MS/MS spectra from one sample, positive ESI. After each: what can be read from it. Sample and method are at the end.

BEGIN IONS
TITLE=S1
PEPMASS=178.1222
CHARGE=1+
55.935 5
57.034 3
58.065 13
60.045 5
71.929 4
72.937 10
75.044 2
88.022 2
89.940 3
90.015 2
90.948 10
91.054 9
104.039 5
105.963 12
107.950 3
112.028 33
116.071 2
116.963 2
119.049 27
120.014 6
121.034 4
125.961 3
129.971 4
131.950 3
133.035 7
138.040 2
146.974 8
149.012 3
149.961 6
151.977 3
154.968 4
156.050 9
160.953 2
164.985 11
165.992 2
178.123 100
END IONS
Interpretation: Best ion formula, uncertain: C11H16NO+. RT 0.8 min.

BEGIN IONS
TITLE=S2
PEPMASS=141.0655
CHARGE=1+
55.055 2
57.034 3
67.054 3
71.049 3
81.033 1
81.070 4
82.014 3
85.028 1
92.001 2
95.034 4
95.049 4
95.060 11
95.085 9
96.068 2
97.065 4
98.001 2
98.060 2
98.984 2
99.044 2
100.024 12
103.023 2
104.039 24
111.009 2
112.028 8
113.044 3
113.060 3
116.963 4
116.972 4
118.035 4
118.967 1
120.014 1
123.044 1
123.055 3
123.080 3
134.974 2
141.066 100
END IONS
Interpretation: Best ion formula, uncertain: C6H9N2O2+. RT 0.8 min.

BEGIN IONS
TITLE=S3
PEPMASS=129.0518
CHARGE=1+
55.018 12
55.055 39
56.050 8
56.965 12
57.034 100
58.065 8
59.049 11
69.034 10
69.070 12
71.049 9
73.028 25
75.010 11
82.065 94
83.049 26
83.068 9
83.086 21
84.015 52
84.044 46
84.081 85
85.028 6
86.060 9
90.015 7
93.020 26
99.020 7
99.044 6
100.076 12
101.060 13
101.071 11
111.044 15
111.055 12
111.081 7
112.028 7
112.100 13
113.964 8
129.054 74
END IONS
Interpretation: Low-mass fragments fit 85.028 C4H5O2+, 84.044 C4H6NO+, 73.028 C3H5O2+, 59.049 C3H7O+, 57.034 C3H5O+, 56.050 C3H6N+, 55.018 C3H3O+. Possible markers: 84.044 (glutamate or glutamine fragment). RT 0.8 min.

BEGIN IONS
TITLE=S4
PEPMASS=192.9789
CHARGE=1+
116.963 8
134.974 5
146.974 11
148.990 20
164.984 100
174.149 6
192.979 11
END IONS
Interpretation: Reads as inorganic or metal-containing ion. RT 0.8 min.

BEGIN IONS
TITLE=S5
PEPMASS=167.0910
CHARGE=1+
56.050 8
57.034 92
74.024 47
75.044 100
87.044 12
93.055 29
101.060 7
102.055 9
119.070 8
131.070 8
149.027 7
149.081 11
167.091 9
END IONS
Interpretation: Likely Diglycerol, OCC(O)COCC(O)CO (C6H14O5, [M+H]+). Class: Glycerolipids. RT 0.8 min.
Assigned peaks: 57.034 C3H5O+; 75.044 C3H7O2+ loss of C3H8O3; 87.044 C4H7O2+ loss of C2H8O3; 93.055 C3H9O3+ loss of C3H6O2; 101.060 C5H9O2+ loss of CH6O3; 119.070 C5H11O3+ loss of CH4O2; 131.070 C6H11O3+ loss of 2 H2O; 149.081 C6H13O4+ loss of H2O; 167.091 C6H15O5+ precursor
Candidates for C6H14O5 [M+H]+, with the chance of each: Diglycerol, OCC(O)COCC(O)CO (75%); none of these (25%)

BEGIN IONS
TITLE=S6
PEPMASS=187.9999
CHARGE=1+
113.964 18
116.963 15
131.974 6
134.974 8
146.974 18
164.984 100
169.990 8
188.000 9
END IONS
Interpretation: Reads as inorganic or metal-containing ion. RT 0.8 min.

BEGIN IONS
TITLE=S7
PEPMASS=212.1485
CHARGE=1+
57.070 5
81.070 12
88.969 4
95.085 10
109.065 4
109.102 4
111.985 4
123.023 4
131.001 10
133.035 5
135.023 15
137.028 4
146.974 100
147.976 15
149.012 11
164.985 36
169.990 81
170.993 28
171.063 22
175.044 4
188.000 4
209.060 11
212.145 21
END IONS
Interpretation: Best ion formula, uncertain: C8H22NO5+. Another ion of the same compound would help confirm this. Some main peaks are unassigned, so the spectrum may be mixed. RT 0.8 min.

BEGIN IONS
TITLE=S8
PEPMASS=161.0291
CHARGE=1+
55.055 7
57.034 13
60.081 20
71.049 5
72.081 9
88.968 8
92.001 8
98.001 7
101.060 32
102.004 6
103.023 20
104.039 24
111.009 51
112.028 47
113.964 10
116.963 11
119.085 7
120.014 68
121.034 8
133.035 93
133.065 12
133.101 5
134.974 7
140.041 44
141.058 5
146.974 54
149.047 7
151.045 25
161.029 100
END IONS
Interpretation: Likely magnesium adduct ion: MgC5H8NO2Na+. RT 0.8 min.

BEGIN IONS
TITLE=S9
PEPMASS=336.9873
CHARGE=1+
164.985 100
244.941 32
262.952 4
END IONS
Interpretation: Reads as inorganic or metal-containing ion. RT 0.8 min.

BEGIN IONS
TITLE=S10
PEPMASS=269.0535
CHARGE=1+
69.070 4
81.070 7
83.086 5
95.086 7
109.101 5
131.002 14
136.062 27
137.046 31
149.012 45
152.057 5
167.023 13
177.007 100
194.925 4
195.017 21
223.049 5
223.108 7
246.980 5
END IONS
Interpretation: Reads as metal adduct ion. This scan alone may not settle the call. RT 0.8 min.

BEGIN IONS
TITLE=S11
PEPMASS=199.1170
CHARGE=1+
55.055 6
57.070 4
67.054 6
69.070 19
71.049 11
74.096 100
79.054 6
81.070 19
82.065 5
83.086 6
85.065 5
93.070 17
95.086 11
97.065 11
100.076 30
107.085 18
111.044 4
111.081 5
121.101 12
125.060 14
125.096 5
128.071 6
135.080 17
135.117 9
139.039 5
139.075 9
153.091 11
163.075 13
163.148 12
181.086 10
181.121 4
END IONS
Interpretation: The ion is C7H19O6+. Another ion of the same compound would help confirm this. Some main peaks are unassigned, so the spectrum may be mixed. RT 0.8 min.

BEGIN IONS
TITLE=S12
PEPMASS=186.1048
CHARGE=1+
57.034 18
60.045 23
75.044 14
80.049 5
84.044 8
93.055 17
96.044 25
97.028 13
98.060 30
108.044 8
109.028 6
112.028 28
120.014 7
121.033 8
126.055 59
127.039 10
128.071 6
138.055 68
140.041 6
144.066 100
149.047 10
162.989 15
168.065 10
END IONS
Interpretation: Not annotated. RT 0.9 min.

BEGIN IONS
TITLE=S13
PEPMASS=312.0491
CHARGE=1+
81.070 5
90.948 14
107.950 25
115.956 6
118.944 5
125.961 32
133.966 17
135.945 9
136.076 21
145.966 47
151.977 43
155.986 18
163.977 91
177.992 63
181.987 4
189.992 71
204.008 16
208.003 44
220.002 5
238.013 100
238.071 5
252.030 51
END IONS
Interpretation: Likely iron adduct ion: FeC9H20O8+. RT 0.9 min.

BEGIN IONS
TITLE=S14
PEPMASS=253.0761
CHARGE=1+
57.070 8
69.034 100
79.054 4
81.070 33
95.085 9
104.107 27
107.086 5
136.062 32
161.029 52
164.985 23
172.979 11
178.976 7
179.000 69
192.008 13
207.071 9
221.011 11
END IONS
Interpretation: Low-mass fragments fit 57.070 C4H9+. RT 0.9 min.

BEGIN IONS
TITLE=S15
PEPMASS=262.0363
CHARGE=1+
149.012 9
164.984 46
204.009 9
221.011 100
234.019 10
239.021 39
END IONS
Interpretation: Best ion formula, uncertain: C9H12NO6S+. This scan alone may not settle the call. RT 0.9 min.
Assigned peaks: 164.984 C4H5O5S+ loss of C5H7NO; 221.011 C7H9O6S+ loss of C2H3N

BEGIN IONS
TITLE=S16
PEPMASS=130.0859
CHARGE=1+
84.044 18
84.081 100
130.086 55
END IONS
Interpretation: Tentatively Pipecolic acid, O=C(O)C1CCCCN1 (C6H11NO2, [M+H]+). Class: Carboxylic acids and derivatives. RT 0.9 min.
Assigned peaks: 84.044 C4H6NO+ loss of C2H6O; 84.081 C5H10N+ loss of CH2O2; 130.086 C6H12NO2+ precursor
Candidates for C6H11NO2 [M+H]+, with the chance of each: Pipecolic acid, O=C(O)C1CCCCN1 (69%); none of these (31%)

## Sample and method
Organism or sample type: Felis chaus
Instrument: Q Exactive
This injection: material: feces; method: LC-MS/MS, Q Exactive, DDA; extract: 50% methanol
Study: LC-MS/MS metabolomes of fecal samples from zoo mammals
